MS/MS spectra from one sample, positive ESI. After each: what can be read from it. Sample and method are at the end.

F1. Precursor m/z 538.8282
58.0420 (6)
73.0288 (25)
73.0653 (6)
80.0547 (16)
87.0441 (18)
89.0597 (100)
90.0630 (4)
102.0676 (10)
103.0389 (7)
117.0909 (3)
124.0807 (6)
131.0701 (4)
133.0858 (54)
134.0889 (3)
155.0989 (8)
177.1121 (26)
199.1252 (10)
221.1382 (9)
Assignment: Small ions: 103.0389 C4H7O3+, 89.0597 C4H9O2+, 87.0441 C4H7O2+, 73.0653 C4H9O+, 73.0288 C3H5O2+. Commonly read as 89.0597 (polyethylene glycol unit), though other structures fit. The spectrum may be mixed. Retention 529 s. Energy setting: 30.

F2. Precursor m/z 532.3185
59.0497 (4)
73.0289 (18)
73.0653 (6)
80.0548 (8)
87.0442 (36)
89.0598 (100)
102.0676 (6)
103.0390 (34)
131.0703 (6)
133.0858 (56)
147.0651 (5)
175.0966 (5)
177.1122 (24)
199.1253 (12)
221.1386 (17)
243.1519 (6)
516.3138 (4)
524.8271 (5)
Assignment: Small ions: 131.0703 C6H11O3+, 103.0390 C4H7O3+, 89.0598 C4H9O2+, 87.0442 C4H7O2+, 73.0653 C4H9O+, 73.0289 C3H5O2+. Commonly read as 89.0598 (polyethylene glycol unit), though other structures fit. The spectrum may be mixed. Retention 528 s. Energy setting: 30.

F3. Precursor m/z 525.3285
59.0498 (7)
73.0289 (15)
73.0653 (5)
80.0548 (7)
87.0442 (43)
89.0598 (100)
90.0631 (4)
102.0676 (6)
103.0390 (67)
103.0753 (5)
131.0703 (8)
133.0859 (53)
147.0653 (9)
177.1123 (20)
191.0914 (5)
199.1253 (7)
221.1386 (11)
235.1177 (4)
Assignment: Ion formula probably C26H45N4O7+. Another ion of the same compound would help confirm this. The spectrum may be mixed. Retention 529 s. Energy setting: 30.
Assigned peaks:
59.0498 = C3H7O+
73.0289 = C3H5O2+
73.0653 = C4H9O+
87.0442 = C4H7O2+
103.0390 = C4H7O3+
103.0753 = C5H11O2+
131.0703 = C6H11O3+
147.0653 = C6H11O4+
191.0914 = C8H15O5+
235.1177 = C10H19O6+

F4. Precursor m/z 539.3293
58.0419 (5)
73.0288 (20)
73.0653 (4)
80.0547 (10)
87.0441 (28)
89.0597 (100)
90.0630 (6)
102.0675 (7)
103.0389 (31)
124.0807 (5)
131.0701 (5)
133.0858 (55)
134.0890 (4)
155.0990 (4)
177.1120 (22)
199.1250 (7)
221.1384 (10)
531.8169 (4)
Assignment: Small ions: 131.0701 C6H11O3+, 103.0389 C4H7O3+, 89.0597 C4H9O2+, 87.0441 C4H7O2+, 73.0288 C3H5O2+. Commonly read as 89.0597 (polyethylene glycol unit), though other structures fit. The spectrum may be mixed. Retention 531 s. Energy setting: 30.

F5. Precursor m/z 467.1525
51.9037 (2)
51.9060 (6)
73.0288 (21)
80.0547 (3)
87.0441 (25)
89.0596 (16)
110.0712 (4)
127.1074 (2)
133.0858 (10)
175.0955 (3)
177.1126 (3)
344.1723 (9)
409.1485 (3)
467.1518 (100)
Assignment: C20H28NaO11+; most likely C20H28O11 as [M+Na]+. No structure assigned. Another ion of the same compound would help confirm this. Retention 532 s. Energy setting: 30.
Assigned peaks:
73.0288 = C3H5O2+
87.0441 = C4H7O2+
89.0596 = C4H9O2+
177.1126 = C8H17O4+
467.1518 = C20H28NaO11+ (precursor)

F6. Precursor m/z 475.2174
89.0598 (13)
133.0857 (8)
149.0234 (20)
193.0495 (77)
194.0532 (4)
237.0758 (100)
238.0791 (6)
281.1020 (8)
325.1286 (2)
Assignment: C22H35O11+; most likely C22H34O11 as [M+H]+. No structure assigned. Retention 530 s. Energy setting: 30.
Assigned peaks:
89.0598 = C4H9O2+
149.0234 = C8H5O3+
193.0495 = C10H9O4+
237.0758 = C12H13O5+
281.1020 = C14H17O6+
Ranked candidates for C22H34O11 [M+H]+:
O=C(OCCO)c1ccc(C(=O)OCCOCCOCCOCCOCCOCCO)cc1 (in silico): 9%
O=C(OCCOCCOCCO)c1ccc(C(=O)OCCOCCOCCOCCO)cc1 (in silico): 5%
not listed: 86%

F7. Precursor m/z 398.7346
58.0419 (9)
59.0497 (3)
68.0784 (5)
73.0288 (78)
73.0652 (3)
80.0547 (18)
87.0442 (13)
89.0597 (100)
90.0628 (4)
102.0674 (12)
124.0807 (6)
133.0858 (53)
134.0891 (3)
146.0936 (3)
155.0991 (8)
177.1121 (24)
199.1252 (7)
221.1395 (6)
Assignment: Small ions: 89.0597 C4H9O2+, 87.0442 C4H7O2+, 73.0288 C3H5O2+. Commonly read as 89.0597 (polyethylene glycol unit), though other structures fit. The spectrum may be mixed. Retention 530 s. Energy setting: 30.

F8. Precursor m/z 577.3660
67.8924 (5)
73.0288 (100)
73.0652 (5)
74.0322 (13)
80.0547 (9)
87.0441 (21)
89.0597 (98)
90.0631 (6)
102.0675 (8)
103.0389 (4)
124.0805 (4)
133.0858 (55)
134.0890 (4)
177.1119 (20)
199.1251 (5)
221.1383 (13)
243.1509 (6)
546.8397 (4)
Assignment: Small ions: 89.0597 C4H9O2+, 87.0441 C4H7O2+, 73.0288 C3H5O2+. Commonly read as 89.0597 (polyethylene glycol unit), though other structures fit. The spectrum may be mixed. Retention 532 s. Energy setting: 30.

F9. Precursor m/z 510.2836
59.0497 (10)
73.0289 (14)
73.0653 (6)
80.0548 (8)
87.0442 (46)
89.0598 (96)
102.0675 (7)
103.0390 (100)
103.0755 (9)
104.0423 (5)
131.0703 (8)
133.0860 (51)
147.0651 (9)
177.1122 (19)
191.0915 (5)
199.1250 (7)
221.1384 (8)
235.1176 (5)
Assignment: Tentative formulas, best first: C23H45NO9P+ (91% of fragment height); C30H40NO6+ (88% of fragment height). The first would be C23H44NO9P as [M+H]+. Assuming C23H45NO9P+: assigned ions: 235.1176 C10H19O6+, 221.1384 C10H21O5+, 191.0915 C8H15O5+, 177.1122 C8H17O4+, 147.0651 C6H11O4+, 131.0703 C6H11O3+, 103.0755 C5H11O2+, 103.0390 C4H7O3+, 89.0598 C4H9O2+, 87.0442 C4H7O2+, 73.0653 C4H9O+, 73.0289 C3H5O2+, 59.0497 C3H7O+. The spectrum may be mixed. Retention 528 s. Energy setting: 30.

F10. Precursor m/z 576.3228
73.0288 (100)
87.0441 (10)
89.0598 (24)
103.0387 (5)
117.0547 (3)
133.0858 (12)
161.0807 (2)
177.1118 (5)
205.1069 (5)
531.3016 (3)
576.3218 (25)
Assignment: C24H50NO14+; most likely C24H46O14 as [M+NH4]+. No structure assigned. Retention 529 s. Energy setting: 30.
Assigned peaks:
73.0288 = C3H5O2+
87.0441 = C4H7O2+
89.0598 = C4H9O2+
103.0387 = C4H7O3+
177.1118 = C8H17O4+
205.1069 = C9H17O5+
576.3218 = C24H50NO14+ (precursor)
Ranked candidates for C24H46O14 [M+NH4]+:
O=COCCOCCOCCOCCOCCOCCOCCOCCOCCOCCOCCOC=O (in silico): 14%
O=C(O)CCOCCOCCOCCOCCOCCOCCOCCOCCOCCOCCC(=O)O: 12%
not listed: 74%

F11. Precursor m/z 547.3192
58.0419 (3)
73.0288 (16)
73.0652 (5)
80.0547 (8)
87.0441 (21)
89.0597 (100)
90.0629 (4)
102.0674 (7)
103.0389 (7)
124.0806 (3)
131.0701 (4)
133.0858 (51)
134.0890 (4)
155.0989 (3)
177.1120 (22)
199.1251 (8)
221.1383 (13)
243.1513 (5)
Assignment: Small ions: 103.0389 C4H7O3+, 89.0597 C4H9O2+, 87.0441 C4H7O2+, 73.0288 C3H5O2+. Commonly read as 89.0597 (polyethylene glycol unit), though other structures fit. The spectrum may be mixed. Retention 531 s. Energy setting: 30.

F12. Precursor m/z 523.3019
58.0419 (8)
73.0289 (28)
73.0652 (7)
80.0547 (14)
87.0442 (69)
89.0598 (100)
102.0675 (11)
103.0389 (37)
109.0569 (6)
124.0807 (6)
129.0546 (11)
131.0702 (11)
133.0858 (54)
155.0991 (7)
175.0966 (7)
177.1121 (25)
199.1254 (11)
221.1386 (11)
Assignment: Small ions: 131.0702 C6H11O3+, 129.0546 C6H9O3+, 103.0389 C4H7O3+, 89.0598 C4H9O2+, 87.0442 C4H7O2+, 73.0652 C4H9O+, 73.0289 C3H5O2+. Commonly read as 89.0598 (polyethylene glycol unit), though other structures fit. Tentative formulas, best first: C25H48O9P+ (90% of fragment height); C26H48ClO8+ (86% of fragment height). The spectrum may be mixed. Retention 529 s. Energy setting: 30.

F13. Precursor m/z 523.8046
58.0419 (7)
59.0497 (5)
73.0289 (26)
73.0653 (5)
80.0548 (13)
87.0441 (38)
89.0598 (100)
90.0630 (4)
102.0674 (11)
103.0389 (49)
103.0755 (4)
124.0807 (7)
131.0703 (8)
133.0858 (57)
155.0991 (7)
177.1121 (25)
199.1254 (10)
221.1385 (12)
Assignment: Small ions: 131.0703 C6H11O3+, 103.0389 C4H7O3+, 89.0598 C4H9O2+, 87.0441 C4H7O2+, 73.0653 C4H9O+, 73.0289 C3H5O2+. Commonly read as 89.0598 (polyethylene glycol unit), though other structures fit. The spectrum may be mixed. Retention 530 s. Energy setting: 30.

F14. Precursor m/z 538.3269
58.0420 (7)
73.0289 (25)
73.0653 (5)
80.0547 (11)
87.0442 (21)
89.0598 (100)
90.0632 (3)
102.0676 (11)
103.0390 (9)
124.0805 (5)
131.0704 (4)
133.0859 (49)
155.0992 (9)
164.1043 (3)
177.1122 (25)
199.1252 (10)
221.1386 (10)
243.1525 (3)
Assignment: Likely multiply charged ion. Another ion of the same compound would help confirm this. Retention 529 s. Energy setting: 30.

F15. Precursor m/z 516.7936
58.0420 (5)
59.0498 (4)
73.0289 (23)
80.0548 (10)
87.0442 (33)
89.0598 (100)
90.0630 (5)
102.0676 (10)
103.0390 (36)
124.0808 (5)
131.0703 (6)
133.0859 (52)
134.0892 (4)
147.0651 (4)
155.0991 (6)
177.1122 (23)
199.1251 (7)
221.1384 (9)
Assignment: Small ions: 131.0703 C6H11O3+, 103.0390 C4H7O3+, 89.0598 C4H9O2+, 87.0442 C4H7O2+, 73.0289 C3H5O2+. Commonly read as 89.0598 (polyethylene glycol unit), though other structures fit. The spectrum may be mixed. Retention 528 s. Energy setting: 30.

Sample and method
Mass spectrometer: Thermo Scientific Q Exactive Plus
Repository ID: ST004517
